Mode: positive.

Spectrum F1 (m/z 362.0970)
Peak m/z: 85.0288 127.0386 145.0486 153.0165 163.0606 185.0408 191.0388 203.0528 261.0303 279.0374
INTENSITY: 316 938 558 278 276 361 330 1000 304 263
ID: Fragments with one fitting formula: 127.0386 C6H7O3+, 85.0288 C4H5O2+. Formula: undetermined. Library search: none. tR 0.4 min.

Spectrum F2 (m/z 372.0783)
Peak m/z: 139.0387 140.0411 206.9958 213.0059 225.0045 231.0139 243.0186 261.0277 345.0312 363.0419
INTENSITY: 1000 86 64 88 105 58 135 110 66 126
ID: Fragments with one fitting formula: 139.0387 C7H7O3+. Formula: undetermined. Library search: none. tR 1.6 min.

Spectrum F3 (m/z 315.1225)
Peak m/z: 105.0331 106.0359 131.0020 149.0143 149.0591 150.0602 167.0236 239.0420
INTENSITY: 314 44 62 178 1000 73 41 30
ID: Tentatively Diethylene glycol dibenzoate, O=C(OCCOCCOC(=O)c1ccccc1)c1ccccc1 (C18H18O5, [M+H]+). (p = 0.69). tR 1.8 min.
Chance of each structure for C18H18O5 [M+H]+: 0.69 Diethylene glycol dibenzoate, O=C(OCCOCCOC(=O)c1ccccc1)c1ccccc1; 0.31 other
Peaks: 149.0591 C9H9O2+; 105.0331 C7H5O+

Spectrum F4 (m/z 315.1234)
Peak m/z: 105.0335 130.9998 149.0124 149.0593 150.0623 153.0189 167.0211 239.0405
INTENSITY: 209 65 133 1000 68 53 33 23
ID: Tentatively Diethylene glycol dibenzoate, O=C(OCCOCCOC(=O)c1ccccc1)c1ccccc1 (C18H18O5, [M+H]+). (p = 0.69). tR 2.3 min.
Chance of each structure for C18H18O5 [M+H]+: 0.69 Diethylene glycol dibenzoate, O=C(OCCOCCOC(=O)c1ccccc1)c1ccccc1; 0.31 other
Peaks: 149.0593 C9H9O2+; 105.0335 C7H5O+

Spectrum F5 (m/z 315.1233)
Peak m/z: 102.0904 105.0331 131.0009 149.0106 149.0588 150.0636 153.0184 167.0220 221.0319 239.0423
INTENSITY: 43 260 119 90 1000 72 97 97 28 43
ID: Tentatively Diethylene glycol dibenzoate, O=C(OCCOCCOC(=O)c1ccccc1)c1ccccc1 (C18H18O5, [M+H]+). (p = 0.69). tR 2.3 min.
Chance of each structure for C18H18O5 [M+H]+: 0.69 Diethylene glycol dibenzoate, O=C(OCCOCCOC(=O)c1ccccc1)c1ccccc1; 0.31 other
Peaks: 153.0184 C7H5O4+; 149.0588 C9H9O2+; 105.0331 C7H5O+

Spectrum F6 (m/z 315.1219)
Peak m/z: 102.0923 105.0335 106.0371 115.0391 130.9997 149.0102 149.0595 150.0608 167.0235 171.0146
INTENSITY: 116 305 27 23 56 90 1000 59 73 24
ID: Tentatively Diethylene glycol dibenzoate, O=C(OCCOCCOC(=O)c1ccccc1)c1ccccc1 (C18H18O5, [M+H]+). (p = 0.69). tR 2.6 min.
Chance of each structure for C18H18O5 [M+H]+: 0.69 Diethylene glycol dibenzoate, O=C(OCCOCCOC(=O)c1ccccc1)c1ccccc1; 0.31 other
Peaks: 149.0595 C9H9O2+; 105.0335 C7H5O+

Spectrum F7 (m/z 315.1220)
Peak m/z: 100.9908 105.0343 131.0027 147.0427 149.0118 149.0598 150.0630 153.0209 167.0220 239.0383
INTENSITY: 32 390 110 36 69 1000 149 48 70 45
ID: Tentatively Diethylene glycol dibenzoate, O=C(OCCOCCOC(=O)c1ccccc1)c1ccccc1 (C18H18O5, [M+H]+). This scan alone may not settle the call. (p = 0.60). tR 2.9 min.
Chance of each structure for C18H18O5 [M+H]+: 0.60 Diethylene glycol dibenzoate, O=C(OCCOCCOC(=O)c1ccccc1)c1ccccc1; 0.40 other
Peaks: 149.0598 C9H9O2+

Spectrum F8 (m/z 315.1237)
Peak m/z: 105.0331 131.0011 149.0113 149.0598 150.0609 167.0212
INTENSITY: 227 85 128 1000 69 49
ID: Tentatively Diethylene glycol dibenzoate, O=C(OCCOCCOC(=O)c1ccccc1)c1ccccc1 (C18H18O5, [M+H]+). (p = 0.69). tR 2.9 min.
Chance of each structure for C18H18O5 [M+H]+: 0.69 Diethylene glycol dibenzoate, O=C(OCCOCCOC(=O)c1ccccc1)c1ccccc1; 0.31 other
Peaks: 149.0598 C9H9O2+; 105.0331 C7H5O+

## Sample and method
Source given for the study: food fermentation metagenome
Acquired on: maXis
Preparation in this study: Ethanol extraction of fermented liquids; C18 reversed-phase UHPLC, Bruker maXis Impact, positive polarity LC-MS/MS.
Extract: ethanol
Method: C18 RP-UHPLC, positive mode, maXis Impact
Food ontology: kombucha
Material: beverage_nondairy_fermented_tea_flavored
Setting: beverage
Data set: GFOP - Food - Plate3 fermentedLQ
MassIVE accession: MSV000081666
